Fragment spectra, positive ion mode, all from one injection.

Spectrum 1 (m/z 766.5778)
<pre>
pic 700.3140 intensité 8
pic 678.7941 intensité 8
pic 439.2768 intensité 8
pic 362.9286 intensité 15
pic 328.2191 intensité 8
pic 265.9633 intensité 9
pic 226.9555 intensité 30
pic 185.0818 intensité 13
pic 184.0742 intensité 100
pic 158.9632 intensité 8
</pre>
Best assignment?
Tentative composition C44H81NO7P+. Class: Glycerophospholipids. Confidence 0.75. RT = 8.9 min.
Peak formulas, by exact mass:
  185.0818: C9H13O4+
  439.2768: C21H44O7P+

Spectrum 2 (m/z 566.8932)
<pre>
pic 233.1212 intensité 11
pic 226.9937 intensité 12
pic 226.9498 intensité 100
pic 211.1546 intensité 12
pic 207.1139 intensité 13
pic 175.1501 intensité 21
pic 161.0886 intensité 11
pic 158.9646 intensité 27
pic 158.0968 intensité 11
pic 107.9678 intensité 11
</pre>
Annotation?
Reads as inorganic or metal-containing ion. A better scan would help confirm this. Confidence 0.56. RT = 9.1 min

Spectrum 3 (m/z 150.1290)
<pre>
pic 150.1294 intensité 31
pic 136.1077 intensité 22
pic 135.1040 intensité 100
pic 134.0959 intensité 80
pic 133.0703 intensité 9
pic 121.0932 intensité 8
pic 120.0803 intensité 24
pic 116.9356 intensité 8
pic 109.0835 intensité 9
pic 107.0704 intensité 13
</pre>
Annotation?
Tentative composition C10H16N+. A better scan would help confirm this. Confidence 0.87. RT = 4.4 min.
Peak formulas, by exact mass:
  120.0803: C8H10N+ (C2H6 lost)
  134.0959: C9H12N+ (CH4 lost)

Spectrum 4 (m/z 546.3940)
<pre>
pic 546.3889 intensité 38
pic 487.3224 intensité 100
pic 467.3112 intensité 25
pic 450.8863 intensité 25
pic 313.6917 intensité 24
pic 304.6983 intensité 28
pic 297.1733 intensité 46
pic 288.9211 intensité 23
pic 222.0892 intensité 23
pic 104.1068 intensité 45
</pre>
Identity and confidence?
Tentative composition C27H58NNaO6P+. A better scan would help confirm this. Some main peaks are unassigned, so the spectrum may be mixed. RT = 7.4 min

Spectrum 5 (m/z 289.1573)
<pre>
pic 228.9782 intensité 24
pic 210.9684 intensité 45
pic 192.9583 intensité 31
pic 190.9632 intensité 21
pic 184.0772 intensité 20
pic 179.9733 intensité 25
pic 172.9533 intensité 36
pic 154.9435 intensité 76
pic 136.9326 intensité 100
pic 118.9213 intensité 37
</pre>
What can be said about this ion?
Tentative composition C12H27NaO4P+. This ion alone may not settle the call. Some main peaks are unassigned, so the spectrum may be mixed. RT = 6.2 min

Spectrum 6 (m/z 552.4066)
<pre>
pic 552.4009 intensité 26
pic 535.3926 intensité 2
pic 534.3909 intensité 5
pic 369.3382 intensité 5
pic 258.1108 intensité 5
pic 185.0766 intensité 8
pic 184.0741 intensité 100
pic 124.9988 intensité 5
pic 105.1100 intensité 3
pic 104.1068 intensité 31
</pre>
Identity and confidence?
Likely formula C28H58NO7P ([M+H]+, ion C28H59NO7P+). Class: Glycerophospholipids. Confidence 0.95. RT = 7.4 min.
Peak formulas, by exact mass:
  104.1068: C5H14NO+
  124.9988: C2H6O4P+
  534.3909: C28H57NO6P+ (H2O lost)
  552.4009: precursor

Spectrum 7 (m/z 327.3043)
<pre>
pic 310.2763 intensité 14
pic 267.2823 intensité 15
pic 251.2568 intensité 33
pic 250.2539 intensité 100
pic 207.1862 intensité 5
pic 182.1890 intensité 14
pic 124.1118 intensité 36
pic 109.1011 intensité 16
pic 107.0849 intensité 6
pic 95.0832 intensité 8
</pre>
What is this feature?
Tentative composition C19H39N2O2+. A better scan would help confirm this. Confidence 0.63. RT = 4.3 min.
Peak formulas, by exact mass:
  107.0849: C8H11+
  109.1011: C8H13+
  124.1118: C8H14N+
  182.1890: C12H24N+
  250.2539: C17H32N+ (C2H7NO2 lost)
  310.2763: C19H36NO2+ (NH3 lost)

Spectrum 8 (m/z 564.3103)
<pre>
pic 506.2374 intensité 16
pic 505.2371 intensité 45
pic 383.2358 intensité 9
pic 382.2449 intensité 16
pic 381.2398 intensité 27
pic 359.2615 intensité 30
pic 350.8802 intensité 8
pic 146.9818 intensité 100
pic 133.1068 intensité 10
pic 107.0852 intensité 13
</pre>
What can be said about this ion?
A weak lead: LPC 20:5, C28H48NO7P, [M+Na]+. Confidence 0.58. RT = 5.8 min.
Peak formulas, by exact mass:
  107.0852: C8H11+
  146.9818: C2H5NaO4P+
  505.2371: C25H39NaO7P+ (C3H9N lost)

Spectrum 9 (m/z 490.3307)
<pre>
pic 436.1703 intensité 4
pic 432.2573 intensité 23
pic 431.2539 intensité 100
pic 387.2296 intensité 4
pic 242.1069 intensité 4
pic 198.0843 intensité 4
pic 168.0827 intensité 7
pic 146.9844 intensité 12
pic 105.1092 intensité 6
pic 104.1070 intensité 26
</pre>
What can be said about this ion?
A weak lead: LPC O-15:0, C23H50NO6P, [M+Na]+. A better scan would help confirm this. Confidence 0.67. RT = 6.1 min.
Peak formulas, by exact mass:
  104.1070: C5H14NO+
  146.9844: C4H4O4P+
  431.2539: C20H41NaO6P+ (C3H9N lost)

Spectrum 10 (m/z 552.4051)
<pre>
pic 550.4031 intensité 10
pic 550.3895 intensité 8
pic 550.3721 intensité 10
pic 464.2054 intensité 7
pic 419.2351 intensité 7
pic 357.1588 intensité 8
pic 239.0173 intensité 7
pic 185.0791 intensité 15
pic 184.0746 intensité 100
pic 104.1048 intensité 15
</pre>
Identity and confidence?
A weak lead: PC O-20:0, C28H58NO7P, [M+H]+. Confidence 0.58. RT = 6.9 min

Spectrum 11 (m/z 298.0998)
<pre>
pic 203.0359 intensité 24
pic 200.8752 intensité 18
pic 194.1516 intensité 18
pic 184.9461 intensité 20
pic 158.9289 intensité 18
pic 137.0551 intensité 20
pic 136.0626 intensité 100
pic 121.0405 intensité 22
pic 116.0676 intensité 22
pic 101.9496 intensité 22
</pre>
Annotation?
Tentative composition C11H16N5O3S+. A better scan would help confirm this. Confidence 0.66. RT = 2.3 min.
Peak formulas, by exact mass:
  121.0405: C6H5N2O+
Structure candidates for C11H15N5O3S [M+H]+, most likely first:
  5'-methylthioadenosine, CSCC1OC(n2cnc3c(N)ncnc32)C(O)C1O (21%)
  not listed (79%)

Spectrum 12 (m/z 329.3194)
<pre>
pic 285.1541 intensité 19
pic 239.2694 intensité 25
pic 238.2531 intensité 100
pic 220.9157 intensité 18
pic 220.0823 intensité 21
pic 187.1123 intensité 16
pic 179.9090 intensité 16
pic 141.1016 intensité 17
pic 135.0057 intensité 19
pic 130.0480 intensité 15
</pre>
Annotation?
Tentative composition C19H41N2O2+. A better scan would help confirm this. Some main peaks are unassigned, so the spectrum may be mixed. RT = 4.5 min

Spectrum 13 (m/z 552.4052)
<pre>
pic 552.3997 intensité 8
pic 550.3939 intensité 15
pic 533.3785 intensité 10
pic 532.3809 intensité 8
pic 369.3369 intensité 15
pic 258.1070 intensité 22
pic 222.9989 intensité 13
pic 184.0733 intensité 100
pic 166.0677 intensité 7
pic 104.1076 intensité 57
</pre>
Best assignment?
Likely formula C28H58NO7P ([M+H]+, ion C28H59NO7P+). Class: Glycerophospholipids. Confidence 0.80. RT = 7.0 min.
Peak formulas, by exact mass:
  104.1076: C5H14NO+
  258.1070: C8H21NO6P+
  369.3369: C23H45O3+
  552.3997: precursor

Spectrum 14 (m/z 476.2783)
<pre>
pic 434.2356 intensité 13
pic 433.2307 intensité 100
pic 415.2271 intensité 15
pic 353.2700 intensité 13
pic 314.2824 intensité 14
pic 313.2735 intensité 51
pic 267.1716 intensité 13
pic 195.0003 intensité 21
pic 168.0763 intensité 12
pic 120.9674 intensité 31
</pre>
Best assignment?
A weak lead: LPE 16:0, C21H44NO7P, [M+Na]+. Confidence 0.64. RT = 6.2 min.
Peak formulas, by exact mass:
  120.9674: C2H2O4P+
  267.1716: C12H28O4P+
  313.2735: C19H37O3+
  433.2307: C19H39NaO7P+ (C2H5N lost)

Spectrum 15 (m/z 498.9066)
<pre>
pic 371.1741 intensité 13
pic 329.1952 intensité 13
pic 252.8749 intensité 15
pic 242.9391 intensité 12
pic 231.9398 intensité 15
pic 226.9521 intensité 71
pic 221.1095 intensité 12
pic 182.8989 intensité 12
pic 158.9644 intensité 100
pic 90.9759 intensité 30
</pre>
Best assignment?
Reads as inorganic or metal-containing ion. A better scan would help confirm this. Confidence 0.70. RT = 9.2 min

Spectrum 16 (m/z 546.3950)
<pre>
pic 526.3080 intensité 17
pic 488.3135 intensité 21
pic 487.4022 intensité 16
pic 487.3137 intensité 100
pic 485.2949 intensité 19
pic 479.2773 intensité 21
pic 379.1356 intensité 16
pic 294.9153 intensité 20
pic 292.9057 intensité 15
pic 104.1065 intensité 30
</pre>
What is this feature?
Tentative composition C27H58NNaO6P+. A better scan would help confirm this. RT = 7.3 min

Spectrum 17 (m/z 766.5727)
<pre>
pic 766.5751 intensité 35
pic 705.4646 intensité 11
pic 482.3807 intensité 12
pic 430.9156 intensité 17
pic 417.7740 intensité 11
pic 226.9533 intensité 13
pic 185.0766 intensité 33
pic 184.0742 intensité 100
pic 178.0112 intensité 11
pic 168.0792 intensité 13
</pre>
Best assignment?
Tentative composition C44H81NO7P+. Class: Glycerophospholipids. Confidence 0.82. RT = 8.7 min

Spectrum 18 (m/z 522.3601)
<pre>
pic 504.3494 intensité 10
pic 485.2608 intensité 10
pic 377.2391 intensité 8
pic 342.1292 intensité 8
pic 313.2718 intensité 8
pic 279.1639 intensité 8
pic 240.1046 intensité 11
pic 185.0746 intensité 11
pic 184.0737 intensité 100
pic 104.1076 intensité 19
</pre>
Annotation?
Tentative composition C26H53NO7P+. Class: Glycerophospholipids. Confidence 0.75. RT = 6.3 min.
Peak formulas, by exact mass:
  104.1076: C5H14NO+
  313.2718: C19H37O3+
  504.3494: C26H51NO6P+ (H2O lost)

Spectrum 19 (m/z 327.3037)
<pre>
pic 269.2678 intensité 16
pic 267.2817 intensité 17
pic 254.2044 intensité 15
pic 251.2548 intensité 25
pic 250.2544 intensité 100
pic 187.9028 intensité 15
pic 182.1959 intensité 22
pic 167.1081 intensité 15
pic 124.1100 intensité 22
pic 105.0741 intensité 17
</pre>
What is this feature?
Tentative composition C19H39N2O2+. A better scan would help confirm this. Confidence 0.66. RT = 4.3 min.
Peak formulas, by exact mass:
  124.1100: C8H14N+
  167.1081: C10H15O2+
  250.2544: C17H32N+ (C2H7NO2 lost)
  267.2817: C17H35N2+ (C2H4O2 lost)

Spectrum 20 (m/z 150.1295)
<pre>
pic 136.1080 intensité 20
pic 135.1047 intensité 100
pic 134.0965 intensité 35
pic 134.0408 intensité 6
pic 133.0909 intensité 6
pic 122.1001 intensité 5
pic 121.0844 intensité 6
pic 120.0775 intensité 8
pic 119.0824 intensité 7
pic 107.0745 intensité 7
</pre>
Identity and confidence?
Composition C10H16N+; not identified further. A better scan would help confirm this. Confidence 0.94. RT = 3.3 min.
Peak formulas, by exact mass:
  134.0965: C9H12N+ (CH4 lost)

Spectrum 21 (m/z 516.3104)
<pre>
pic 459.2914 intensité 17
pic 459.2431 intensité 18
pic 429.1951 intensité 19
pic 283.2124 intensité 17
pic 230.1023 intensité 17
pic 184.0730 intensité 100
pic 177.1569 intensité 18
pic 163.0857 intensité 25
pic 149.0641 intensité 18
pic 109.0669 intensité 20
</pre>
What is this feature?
Tentative composition C26H47NO7P+. A better scan would help confirm this. RT = 5.5 min

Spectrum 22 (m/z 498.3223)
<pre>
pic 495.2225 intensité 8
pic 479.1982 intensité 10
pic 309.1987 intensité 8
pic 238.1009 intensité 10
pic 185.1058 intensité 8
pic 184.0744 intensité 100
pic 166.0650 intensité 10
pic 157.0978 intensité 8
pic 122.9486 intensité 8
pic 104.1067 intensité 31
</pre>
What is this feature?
Tentative composition C23H49NO8P+. A better scan would help confirm this. Confidence 0.76. RT = 5.5 min.
Peak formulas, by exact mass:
  104.1067: C5H14NO+
  122.9486: CO5P+
  166.0650: C12H8N+

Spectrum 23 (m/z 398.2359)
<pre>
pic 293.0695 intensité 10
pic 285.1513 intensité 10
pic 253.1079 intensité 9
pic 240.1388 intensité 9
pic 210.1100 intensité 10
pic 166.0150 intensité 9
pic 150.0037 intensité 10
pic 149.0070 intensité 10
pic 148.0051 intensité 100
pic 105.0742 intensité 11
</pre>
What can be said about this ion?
A weak lead: FA 17:1 amide of taurine, C19H37NO4S, [M+Na]+. This ion alone may not settle the call. Confidence 0.69. RT = 6.5 min.
Peak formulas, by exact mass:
  105.0742: C5H13S+
  166.0150: C4H8NO4S+

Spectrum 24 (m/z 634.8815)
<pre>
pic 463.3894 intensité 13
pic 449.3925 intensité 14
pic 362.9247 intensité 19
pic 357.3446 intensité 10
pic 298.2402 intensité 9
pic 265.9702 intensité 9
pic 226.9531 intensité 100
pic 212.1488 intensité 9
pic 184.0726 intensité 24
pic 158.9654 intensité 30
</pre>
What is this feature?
Reads as inorganic or metal-containing ion. A better scan would help confirm this. Confidence 0.78. RT = 9.2 min

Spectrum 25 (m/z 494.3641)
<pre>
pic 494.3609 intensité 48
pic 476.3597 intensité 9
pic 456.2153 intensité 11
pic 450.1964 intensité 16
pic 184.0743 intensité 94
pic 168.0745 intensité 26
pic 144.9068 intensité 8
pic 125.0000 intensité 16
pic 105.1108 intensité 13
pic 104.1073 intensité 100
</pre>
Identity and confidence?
Probably LPC O-17:1, C25H52NO6P, as [M+H]+. RT = 6.4 min

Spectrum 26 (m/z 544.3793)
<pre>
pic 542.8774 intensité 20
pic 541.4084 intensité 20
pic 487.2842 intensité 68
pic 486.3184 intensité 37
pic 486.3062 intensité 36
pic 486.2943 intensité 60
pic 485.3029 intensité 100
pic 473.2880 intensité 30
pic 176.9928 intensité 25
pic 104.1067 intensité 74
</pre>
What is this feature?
Tentative composition C27H56NNaO6P+. A better scan would help confirm this. Confidence 0.51. RT = 6.9 min.
Peak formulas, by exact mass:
  104.1067: C5H14NO+
  485.3029: C24H47NaO6P+ (C3H9N lost)
  486.2943: C23H46NNaO6P+ (C4H10 lost)

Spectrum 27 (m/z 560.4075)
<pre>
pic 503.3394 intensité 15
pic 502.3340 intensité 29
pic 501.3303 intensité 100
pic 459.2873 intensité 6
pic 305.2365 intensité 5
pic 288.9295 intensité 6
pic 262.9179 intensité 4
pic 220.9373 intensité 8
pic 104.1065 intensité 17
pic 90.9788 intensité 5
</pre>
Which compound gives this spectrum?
Probably LPC O-20:0, C28H60NO6P, as [M+Na]+. A better scan would help confirm this. Confidence 0.71. RT = 7.6 min.
Peak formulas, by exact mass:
  104.1065: C5H14NO+
  459.2873: C22H45NaO6P+
  501.3303: C25H51NaO6P+ (C3H9N lost)

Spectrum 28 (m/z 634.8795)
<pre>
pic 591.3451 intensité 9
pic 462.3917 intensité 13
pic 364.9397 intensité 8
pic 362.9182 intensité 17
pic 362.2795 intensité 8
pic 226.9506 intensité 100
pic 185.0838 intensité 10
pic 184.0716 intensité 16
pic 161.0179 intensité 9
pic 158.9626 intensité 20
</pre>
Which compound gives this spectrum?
Reads as inorganic or metal-containing ion. A better scan would help confirm this. Confidence 0.78. RT = 9.1 min

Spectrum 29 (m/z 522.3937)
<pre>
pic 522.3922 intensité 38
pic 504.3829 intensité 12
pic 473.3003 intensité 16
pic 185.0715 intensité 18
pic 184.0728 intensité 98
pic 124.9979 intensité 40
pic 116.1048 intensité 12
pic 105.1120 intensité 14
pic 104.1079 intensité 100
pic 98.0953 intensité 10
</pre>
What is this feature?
A weak lead: LPC O-19:1, C27H56NO6P, [M+H]+. Confidence 0.58. RT = 6.9 min.
Peak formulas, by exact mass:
  98.0953: C6H12N+
  104.1079: C5H14NO+
  116.1048: C6H14NO+
  124.9979: C2H6O4P+
  184.0728: C5H15NO4P+
  504.3829: C27H55NO5P+ (H2O lost)
  522.3922: precursor

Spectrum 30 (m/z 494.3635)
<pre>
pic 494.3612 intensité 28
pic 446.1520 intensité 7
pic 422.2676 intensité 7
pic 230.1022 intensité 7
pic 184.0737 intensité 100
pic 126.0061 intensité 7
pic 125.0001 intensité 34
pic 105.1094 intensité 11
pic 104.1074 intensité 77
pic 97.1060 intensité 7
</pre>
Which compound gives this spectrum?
A weak lead: LPC O-17:1, C25H52NO6P, [M+H]+. Confidence 0.58. RT = 6.3 min.
Peak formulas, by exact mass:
  104.1074: C5H14NO+
  125.0001: C2H6O4P+
  422.2676: C20H41NO6P+ (C5H12 lost)
  494.3612: precursor

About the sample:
Organism listed for the study: Scleractinia
MS platform: maXis
Study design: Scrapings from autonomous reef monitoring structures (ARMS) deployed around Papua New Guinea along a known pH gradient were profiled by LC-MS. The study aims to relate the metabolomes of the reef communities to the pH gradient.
Preparation in this study: Scrapings from ARMS units extracted and analysed by LC-MS/MS on a Bruker maXis qTOF.
Method: maXis qTOF LC-MS
Setting: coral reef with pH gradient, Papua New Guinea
Material: ARMS unit scrapings
Dataset: Papua New Guinea pH gradient ARMS
